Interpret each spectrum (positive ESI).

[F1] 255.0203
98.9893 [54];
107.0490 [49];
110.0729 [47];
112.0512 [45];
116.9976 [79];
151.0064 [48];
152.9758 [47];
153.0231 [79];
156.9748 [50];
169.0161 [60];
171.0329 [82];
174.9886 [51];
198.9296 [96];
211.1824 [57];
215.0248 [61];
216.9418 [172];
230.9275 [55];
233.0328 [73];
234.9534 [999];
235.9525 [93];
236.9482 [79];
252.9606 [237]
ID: Reads as inorganic or metal-containing ion. (p = 0.80). tR 1.4 min.

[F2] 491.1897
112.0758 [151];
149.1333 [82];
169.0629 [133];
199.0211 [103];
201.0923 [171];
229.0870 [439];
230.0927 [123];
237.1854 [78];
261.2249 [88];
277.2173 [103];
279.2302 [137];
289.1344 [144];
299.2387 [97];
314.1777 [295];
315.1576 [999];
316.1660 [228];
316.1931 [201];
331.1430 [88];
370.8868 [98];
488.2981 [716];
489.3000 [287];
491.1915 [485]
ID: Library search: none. Formula: undetermined. Precursor loses C6H8O6 to 315.1576. Low-mass fragments fit 149.1333 C11H17+. tR 4.4 min.

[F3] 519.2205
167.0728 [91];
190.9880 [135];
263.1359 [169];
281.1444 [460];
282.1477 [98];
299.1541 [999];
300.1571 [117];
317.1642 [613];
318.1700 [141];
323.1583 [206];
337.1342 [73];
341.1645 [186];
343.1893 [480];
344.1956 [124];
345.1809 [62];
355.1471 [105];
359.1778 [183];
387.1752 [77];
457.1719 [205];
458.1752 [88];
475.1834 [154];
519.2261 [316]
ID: Ion formula probably C25H36NaO10+. This ion alone may not settle the call. Much of the strong signal is not assigned to this ion. tR 4.7 min.

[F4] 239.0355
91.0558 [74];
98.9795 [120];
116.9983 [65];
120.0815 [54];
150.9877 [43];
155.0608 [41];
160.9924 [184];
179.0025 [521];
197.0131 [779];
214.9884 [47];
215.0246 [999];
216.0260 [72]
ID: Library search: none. Formula: undetermined. tR 3.2 min.

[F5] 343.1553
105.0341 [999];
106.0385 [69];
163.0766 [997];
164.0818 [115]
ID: [M+H]+ of C20H22O5; probably Di(propylene glycol) dibenzoate, CC(COCC(C)OC(=O)c1ccccc1)OC(=O)c1ccccc1 or a near isomer. Class: Benzene and substituted derivatives. (p = 0.84). tR 6.8 min.
Peak formulas, by exact mass: 105.0341 = C7H5O+; 163.0766 = C10H11O2+
Structure candidates for C20H22O5 [M+H]+, most likely first: Di(propylene glycol) dibenzoate, CC(COCC(C)OC(=O)c1ccccc1)OC(=O)c1ccccc1, p=0.30; 2-(2-benzoyloxypropoxy)propyl benzoate, CC(COC(=O)c1ccccc1)OCC(C)OC(=O)c1ccccc1, p=0.11; 3-(3-benzoyloxypropoxy)propyl benzoate, O=C(OCCCOCCCOC(=O)c1ccccc1)c1ccccc1, p=0.10; 2-(1-benzoyloxypropan-2-yloxy)propyl benzoate, CC(COC(=O)c1ccccc1)OC(C)COC(=O)c1ccccc1, p=0.09; not listed, p=0.40

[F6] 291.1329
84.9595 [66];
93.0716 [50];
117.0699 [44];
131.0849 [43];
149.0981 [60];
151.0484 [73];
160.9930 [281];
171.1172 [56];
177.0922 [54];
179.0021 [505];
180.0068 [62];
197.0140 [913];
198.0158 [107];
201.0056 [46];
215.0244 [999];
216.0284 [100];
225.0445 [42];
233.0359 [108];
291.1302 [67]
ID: Composition C13H20N2NaO4+; not identified further. This ion alone may not settle the call. Much of the strong signal is not assigned to this ion. tR 3.2 min.

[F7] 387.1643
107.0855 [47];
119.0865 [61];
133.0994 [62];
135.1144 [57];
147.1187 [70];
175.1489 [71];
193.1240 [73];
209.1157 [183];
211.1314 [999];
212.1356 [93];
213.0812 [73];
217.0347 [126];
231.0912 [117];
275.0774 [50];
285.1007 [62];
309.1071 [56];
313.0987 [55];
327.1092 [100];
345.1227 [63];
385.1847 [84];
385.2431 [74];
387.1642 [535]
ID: Likely formula C16H28O9 ([M+Na]+, ion C16H28NaO9+). This scan alone may not settle the call. (p = 0.79). tR 3.3 min.
Peak formulas, by exact mass: 107.0855 = C8H11+; 119.0865 = C9H11+; 147.1187 = C11H15+; 175.1489 = C13H19+; 193.1240 = C12H17O2+; 209.1157 = C10H18NaO3+; 211.1314 = C10H20NaO3+; 285.1007 = C13H17O7+; 327.1092 = C13H20NaO8+ (loss of C3H8O); 387.1642 = C16H28NaO9+ precursor

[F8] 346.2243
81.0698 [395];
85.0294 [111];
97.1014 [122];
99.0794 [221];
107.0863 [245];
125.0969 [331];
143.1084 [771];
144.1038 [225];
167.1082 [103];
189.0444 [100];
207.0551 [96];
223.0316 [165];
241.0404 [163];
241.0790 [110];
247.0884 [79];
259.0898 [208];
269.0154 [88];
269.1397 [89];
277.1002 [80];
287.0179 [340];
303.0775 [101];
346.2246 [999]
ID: Ion formula probably C17H32NO6+. This spectrum alone may not be enough to confirm it. (p = 0.72). tR 2.9 min.
Peak formulas, by exact mass: 81.0698 = C6H9+; 85.0294 = C4H5O2+; 97.1014 = C7H13+; 107.0863 = C8H11+; 125.0969 = C8H13O+; 143.1084 = C8H15O2+; 144.1038 = C7H14NO2+; 167.1082 = C10H15O2+; 269.1397 = C14H21O5+ (loss of C3H11NO); 346.2246 = C17H32NO6+ precursor

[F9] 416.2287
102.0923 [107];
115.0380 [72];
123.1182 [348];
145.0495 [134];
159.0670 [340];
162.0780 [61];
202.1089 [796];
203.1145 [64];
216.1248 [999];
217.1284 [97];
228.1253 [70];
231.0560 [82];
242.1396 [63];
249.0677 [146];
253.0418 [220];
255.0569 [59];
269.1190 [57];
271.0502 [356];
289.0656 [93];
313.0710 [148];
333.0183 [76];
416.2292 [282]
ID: Ion formula probably C20H34NO8+. (p = 0.51). tR 2.9 min.
Peak formulas, by exact mass: 102.0923 = C5H12NO+; 123.1182 = C9H15+; 145.0495 = C6H9O4+; 159.0670 = C7H11O4+; 162.0780 = C6H12NO4+; 202.1089 = C9H16NO4+; 216.1248 = C10H18NO4+; 228.1253 = C11H18NO4+; 242.1396 = C12H20NO4+; 269.1190 = C17H17O3+; 416.2292 = C20H34NO8+ precursor

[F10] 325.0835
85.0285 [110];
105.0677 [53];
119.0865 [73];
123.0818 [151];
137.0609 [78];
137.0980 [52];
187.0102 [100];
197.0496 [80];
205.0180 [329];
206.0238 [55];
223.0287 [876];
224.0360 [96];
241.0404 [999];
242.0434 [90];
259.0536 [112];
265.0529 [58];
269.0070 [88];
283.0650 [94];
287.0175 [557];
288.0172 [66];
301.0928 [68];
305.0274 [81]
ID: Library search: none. Formula: undetermined. Low-mass fragments fit 137.0980 C9H13O+, 123.0818 C8H11O+, 119.0865 C9H11+, 85.0285 C4H5O2+. tR 2.9 min.

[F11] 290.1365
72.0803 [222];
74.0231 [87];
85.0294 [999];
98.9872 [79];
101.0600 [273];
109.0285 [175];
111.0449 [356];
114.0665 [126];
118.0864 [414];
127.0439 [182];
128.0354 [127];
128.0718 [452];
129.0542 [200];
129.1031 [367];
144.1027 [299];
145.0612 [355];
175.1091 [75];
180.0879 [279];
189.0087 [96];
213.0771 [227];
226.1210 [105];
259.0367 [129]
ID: Likely formula C11H19N3O6 ([M+H]+, ion C11H20N3O6+). This scan alone may not settle the call. (p = 0.89). tR 0.5 min.
Peak formulas, by exact mass: 72.0803 = C4H10N+; 74.0231 = C2H4NO2+; 85.0294 = C4H5O2+; 101.0600 = C5H9O2+; 109.0285 = C6H5O2+; 111.0449 = C6H7O2+; 114.0665 = C4H8N3O+; 118.0864 = C5H12NO2+; 128.0354 = C5H6NO3+; 128.0718 = C6H10NO2+; 129.1031 = C6H13N2O+; 144.1027 = C7H14NO2+; 145.0612 = C5H9N2O3+; 175.1091 = C7H15N2O3+; 180.0879 = C6H14NO5+; 213.0771 = C10H13O5+ (loss of CH7N3O); 226.1210 = C10H16N3O3+ (loss of CH2O2 + H2O)

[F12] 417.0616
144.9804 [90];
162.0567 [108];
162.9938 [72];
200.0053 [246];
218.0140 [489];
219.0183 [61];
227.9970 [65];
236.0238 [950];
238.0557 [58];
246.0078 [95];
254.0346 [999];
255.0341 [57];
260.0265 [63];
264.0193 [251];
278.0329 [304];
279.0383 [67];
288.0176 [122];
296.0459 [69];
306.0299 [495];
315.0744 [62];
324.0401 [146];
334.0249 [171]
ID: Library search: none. Ranked ion formulas (unconfirmed): C15H17N2O10S+ (100% of fragment height). Precursor loses C5H7NO3 to 288.0176. tR 2.4 min.

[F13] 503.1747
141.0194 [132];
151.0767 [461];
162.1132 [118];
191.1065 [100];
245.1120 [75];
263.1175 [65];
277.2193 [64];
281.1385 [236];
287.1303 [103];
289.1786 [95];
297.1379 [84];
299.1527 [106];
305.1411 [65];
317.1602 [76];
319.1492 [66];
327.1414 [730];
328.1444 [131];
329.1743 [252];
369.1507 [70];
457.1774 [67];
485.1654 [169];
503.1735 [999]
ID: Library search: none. Formula: undetermined. Precursor loses H2O to 485.1654, C6H8O6 to 327.1414. tR 4.6 min.

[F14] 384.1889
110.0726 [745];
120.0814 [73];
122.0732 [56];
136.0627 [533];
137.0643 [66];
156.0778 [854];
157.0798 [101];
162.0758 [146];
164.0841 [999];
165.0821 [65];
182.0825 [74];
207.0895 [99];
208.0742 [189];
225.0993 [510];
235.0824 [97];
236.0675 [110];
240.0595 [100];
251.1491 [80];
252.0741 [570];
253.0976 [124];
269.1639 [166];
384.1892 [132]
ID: Tentatively CC(C)CC(NC(=O)C(Cc1cnc[nH]1)NC(=O)C(N)CC(=O)O)C(=O)O or a related isomer (C16H25N5O6, [M+H]+). (p = 0.51). tR 0.5 min.
Peak formulas, by exact mass: 110.0726 = C5H8N3+; 120.0814 = C8H10N+; 136.0627 = C5H6N5+; 156.0778 = C6H10N3O2+; 164.0841 = C10H12O2+•; 182.0825 = C9H12NO3+; 207.0895 = C9H11N4O2+; 225.0993 = C9H13N4O3+; 235.0824 = C10H11N4O3+; 236.0675 = C10H10N3O4+; 252.0741 = C9H10N5O4+; 384.1892 = C16H26N5O6+ precursor

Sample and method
Species: Homo sapiens
MS platform: impact
Preparation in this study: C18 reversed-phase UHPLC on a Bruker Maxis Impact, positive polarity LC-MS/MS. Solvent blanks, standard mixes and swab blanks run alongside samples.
Sample metadata: clinical group: type 1 diabetes; method: C18 RP-UHPLC, positive mode, Bruker Maxis Impact; material: Urine
Study: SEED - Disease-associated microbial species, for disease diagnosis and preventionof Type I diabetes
